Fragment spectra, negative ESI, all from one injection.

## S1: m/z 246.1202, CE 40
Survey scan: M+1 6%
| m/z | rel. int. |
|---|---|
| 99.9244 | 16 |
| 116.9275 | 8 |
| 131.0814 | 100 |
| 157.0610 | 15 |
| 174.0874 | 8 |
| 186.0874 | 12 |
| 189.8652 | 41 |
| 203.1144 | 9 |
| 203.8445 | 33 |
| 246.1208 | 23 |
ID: No confident formula. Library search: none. Observed at 1.5 min.

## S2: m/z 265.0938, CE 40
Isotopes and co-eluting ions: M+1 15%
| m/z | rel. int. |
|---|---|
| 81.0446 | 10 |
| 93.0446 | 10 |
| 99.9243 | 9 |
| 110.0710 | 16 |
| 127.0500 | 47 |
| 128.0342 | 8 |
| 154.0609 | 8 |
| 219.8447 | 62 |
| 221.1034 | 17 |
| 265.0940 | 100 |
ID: Composition C11H13N4O4-; not identified further. Likely class: Carboxylic acids and derivatives. (p = 1.00). Observed at 1.5 min.
Peaks:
  265.0940 C11H13N4O4- (precursor)
  221.1034 C10H13N4O2- (loss of CO2)
  154.0609 C6H8N3O2-
  128.0342 C5H6NO3-
  127.0500 C5H7N2O2-
  110.0710 C5H8N3-
  93.0446 C5H5N2-
  81.0446 C4H5N2-

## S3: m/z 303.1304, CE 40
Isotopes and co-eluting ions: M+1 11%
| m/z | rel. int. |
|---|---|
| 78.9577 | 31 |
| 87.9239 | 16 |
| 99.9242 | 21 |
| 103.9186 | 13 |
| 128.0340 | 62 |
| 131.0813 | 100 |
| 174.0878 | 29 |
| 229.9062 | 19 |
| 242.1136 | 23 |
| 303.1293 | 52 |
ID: Mass differences fit C5H7NO3 to 174.0878. No confident formula. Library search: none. Observed at 1.5 min.

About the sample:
Source: Edwardsiella tarda
MS platform: Agilent 6470A
Sample: material: Bacterial cells; strain: ATCC 15947; time: 5 h; treatment: control (no arginine); medium: M9 minimal medium; chromatography: Normal phase; Agilent ZORBAX Eclipse Plus C18 (100 x 2.1 mm, 3.5 µm)
Study: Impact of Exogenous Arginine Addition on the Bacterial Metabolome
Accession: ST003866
